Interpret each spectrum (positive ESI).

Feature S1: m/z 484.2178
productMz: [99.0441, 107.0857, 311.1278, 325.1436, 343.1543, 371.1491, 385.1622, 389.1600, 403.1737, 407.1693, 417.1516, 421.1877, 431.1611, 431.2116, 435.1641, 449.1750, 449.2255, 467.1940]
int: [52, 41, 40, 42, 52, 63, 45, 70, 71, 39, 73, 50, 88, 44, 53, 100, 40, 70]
annotation: ["C5H7O2+", "C8H11+", null, "C20H21O4+", "C20H23O5+", "C21H23O6+", null, "C21H25O7+", null, "C21H27O8+", null, null, null, null, "C22H27O9+", null, null, null]
Annotation?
Ion formula C23H34NO10+; adduct and structure open. RT 387 s.

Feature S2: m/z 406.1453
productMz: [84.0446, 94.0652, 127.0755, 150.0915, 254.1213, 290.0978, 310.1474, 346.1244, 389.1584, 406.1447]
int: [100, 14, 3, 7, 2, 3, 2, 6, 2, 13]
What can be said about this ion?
By mass alone: 150.0915 C9H12NO+, 94.0652 C6H8N+, 84.0446 C4H6NO+. Candidate ion formulas, none certain: C15H24N3O10+ (77% of fragment height). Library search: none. RT 388 s.

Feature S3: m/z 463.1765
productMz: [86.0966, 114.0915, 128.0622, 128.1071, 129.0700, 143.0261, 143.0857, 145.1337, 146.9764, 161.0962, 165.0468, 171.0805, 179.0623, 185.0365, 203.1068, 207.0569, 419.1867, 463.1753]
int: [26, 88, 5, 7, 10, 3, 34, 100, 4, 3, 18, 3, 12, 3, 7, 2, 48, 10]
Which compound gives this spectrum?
Losses from the precursor: CO2 to 419.1867. By mass alone: 145.1337 C7H17N2O+, 143.0857 C11H11+, 129.0700 C10H9+, 128.1071 C7H14NO+, 114.0915 C6H12NO+, 86.0966 C5H12N+. No confident formula. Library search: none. RT 392 s.

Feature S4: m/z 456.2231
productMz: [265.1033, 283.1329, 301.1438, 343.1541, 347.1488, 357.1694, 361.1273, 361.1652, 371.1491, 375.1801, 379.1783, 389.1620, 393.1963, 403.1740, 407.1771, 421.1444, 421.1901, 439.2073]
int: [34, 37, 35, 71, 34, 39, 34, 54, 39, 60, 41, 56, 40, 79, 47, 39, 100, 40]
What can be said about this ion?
Ion C22H34NO9+, likely [M+NH4]+ of C22H30O9; structure open. RT 394 s.

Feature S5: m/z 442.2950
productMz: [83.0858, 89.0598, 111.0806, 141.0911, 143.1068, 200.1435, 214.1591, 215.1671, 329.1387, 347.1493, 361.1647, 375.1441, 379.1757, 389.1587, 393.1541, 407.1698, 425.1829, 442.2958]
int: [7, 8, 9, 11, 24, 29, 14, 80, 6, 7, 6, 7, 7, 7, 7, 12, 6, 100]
annotation: ["C6H11+", null, "C7H11O+", "C8H13O2+", "C8H15O2+", "C14H18N+", "C15H20N+", "C15H21N+•", null, null, null, null, null, null, null, null, null, "C27H40NO4+ (precursor)"]
Which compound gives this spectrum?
Tentative composition C27H40NO4+. A better scan would help confirm this. RT 397 s.

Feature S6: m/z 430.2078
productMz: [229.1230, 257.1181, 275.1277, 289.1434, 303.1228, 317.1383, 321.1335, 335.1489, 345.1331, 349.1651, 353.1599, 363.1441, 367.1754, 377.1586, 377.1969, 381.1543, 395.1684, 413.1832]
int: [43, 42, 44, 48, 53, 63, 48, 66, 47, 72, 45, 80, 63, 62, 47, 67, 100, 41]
annotation: ["C15H17O2+", null, null, "C17H21O4+", "C17H19O5+", "C18H21O5+", "C17H21O6+", "C18H23O6+", "C19H21O6+", "C19H25O6+", "C18H25O7+", "C19H23O7+", "C19H27O7+", null, null, "C19H25O8+", null, null]
What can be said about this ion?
Ion C20H32NO9+, likely [M+NH4]+ of C20H28O9; structure open. RT 398 s.

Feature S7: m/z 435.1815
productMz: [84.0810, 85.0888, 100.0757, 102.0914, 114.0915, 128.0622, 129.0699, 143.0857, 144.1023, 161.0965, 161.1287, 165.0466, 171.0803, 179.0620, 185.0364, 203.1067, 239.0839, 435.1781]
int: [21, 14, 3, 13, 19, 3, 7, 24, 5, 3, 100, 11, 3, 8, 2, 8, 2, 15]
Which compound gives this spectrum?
By mass alone: 161.1287 C7H17N2O2+, 144.1023 C7H14NO2+, 143.0857 C11H11+, 129.0699 C10H9+, 114.0915 C6H12NO+, 102.0914 C5H12NO+, 84.0810 C5H10N+. No confident formula. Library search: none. RT 401 s.

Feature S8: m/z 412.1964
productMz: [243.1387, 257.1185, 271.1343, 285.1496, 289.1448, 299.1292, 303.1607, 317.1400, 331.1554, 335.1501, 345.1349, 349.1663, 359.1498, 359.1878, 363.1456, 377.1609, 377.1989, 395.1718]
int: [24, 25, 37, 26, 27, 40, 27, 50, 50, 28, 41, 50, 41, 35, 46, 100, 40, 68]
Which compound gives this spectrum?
Ion C20H30NO8+, likely [M+NH4]+ of C20H26O8; structure open. RT 405 s.

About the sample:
Source given for the study: Ocean Environmental Samples
Acquired on: Q Exactive
Method: Q Exactive
Title: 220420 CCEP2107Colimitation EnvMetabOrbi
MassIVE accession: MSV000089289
